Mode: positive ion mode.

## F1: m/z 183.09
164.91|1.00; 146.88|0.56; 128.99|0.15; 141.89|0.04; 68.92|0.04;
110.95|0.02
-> Tentative composition C6H15O6+. The call may need more than this one scan. tR 2802 s. Energy setting: 35.

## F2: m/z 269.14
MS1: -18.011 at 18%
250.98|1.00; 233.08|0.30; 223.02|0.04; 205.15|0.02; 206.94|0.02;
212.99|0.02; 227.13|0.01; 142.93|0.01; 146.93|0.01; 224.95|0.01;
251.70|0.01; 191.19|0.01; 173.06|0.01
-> Tentative composition C14H21O5+. The call may need more than this one scan. tR 2760 s. Energy setting: 35.

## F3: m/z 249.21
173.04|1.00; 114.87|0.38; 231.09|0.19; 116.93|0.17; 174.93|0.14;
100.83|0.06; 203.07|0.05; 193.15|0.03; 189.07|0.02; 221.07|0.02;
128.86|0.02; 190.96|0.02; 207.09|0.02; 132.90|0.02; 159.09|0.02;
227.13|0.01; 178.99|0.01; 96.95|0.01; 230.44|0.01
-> Tentative composition C13H29O4+. The call may need more than this one scan. tR 2814 s. Energy setting: 35.

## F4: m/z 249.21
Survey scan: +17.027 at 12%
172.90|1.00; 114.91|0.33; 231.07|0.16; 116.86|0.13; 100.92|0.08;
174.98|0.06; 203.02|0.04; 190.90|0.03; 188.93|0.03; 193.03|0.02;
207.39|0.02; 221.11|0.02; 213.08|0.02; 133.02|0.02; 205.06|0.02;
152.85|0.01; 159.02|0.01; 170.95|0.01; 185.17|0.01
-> Tentative composition C13H29O4+. The call may need more than this one scan. tR 2824 s. Energy setting: 35.

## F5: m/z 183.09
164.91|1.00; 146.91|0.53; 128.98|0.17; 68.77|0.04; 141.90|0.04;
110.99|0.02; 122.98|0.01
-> Tentative composition C6H15O6+. The call may need more than this one scan. tR 2759 s. Energy setting: 35.

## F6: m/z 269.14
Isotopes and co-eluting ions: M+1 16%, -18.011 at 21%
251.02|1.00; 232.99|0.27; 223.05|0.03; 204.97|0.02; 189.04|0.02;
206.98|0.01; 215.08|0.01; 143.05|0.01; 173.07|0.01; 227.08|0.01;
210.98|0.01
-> Tentative composition C14H21O5+. The call may need more than this one scan. tR 2768 s. Energy setting: 35.

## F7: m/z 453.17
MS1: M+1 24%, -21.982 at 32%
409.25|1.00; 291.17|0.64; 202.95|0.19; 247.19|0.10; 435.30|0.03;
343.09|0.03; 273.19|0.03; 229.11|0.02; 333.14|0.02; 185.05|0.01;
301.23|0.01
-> Tentative composition C20H30NaO10+. The call may need more than this one scan. tR 2763 s. Energy setting: 35.

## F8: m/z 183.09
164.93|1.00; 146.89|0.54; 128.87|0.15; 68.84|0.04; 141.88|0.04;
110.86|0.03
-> Tentative composition C6H15O6+. The call may need more than this one scan. tR 2828 s. Energy setting: 35.

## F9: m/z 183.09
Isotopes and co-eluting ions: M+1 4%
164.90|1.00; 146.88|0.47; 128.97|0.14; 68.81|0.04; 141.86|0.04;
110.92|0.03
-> Tentative composition C6H15O6+. The call may need more than this one scan. tR 2764 s. Energy setting: 35.

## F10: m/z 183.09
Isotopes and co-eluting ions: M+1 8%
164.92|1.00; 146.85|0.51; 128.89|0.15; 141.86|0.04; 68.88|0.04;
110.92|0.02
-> Tentative composition C6H15O6+. The call may need more than this one scan. tR 2833 s. Energy setting: 35.

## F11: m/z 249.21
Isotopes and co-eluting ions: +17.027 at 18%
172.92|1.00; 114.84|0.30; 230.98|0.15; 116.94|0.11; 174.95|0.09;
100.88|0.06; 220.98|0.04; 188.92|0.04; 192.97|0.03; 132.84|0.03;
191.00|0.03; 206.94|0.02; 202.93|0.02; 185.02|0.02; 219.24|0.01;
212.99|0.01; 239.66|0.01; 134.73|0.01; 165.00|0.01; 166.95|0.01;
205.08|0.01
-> Tentative composition C13H29O4+. The call may need more than this one scan. tR 2777 s. Energy setting: 35.

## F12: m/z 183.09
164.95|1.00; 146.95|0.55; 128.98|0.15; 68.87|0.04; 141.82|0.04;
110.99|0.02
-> Tentative composition C6H15O6+. The call may need more than this one scan. tR 2799 s. Energy setting: 35.

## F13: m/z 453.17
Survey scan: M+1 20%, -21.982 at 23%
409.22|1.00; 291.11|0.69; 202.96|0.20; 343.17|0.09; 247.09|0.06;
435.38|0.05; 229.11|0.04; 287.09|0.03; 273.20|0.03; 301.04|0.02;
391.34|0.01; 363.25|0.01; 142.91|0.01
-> Tentative composition C20H30NaO10+. The call may need more than this one scan. tR 2759 s. Energy setting: 35.

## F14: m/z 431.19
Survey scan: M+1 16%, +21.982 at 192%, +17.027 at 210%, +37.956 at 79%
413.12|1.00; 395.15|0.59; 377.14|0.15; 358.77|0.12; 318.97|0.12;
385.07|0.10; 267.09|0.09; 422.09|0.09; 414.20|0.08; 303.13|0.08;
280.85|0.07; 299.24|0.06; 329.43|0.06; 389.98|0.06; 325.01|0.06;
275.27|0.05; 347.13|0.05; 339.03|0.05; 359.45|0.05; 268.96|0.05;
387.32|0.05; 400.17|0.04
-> Tentative composition C20H31O10+. The call may need more than this one scan. tR 2769 s. Energy setting: 35.

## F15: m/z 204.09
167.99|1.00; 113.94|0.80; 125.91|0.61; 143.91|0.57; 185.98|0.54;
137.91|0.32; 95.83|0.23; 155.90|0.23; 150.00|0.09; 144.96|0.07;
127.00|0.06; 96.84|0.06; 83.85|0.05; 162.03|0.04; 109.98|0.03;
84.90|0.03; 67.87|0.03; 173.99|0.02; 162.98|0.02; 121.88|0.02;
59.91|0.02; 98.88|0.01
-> Tentative composition C8H14NO5+. The call may need more than this one scan. tR 2838 s. Energy setting: 35.

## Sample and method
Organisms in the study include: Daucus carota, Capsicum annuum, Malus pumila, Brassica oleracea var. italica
Instrument: LTQ-FT (Thermo Fisher Scientific)
This injection: organism: Malus pumila; isolate: KDRI2022_SE62_KP001; tissue: fruit
Project: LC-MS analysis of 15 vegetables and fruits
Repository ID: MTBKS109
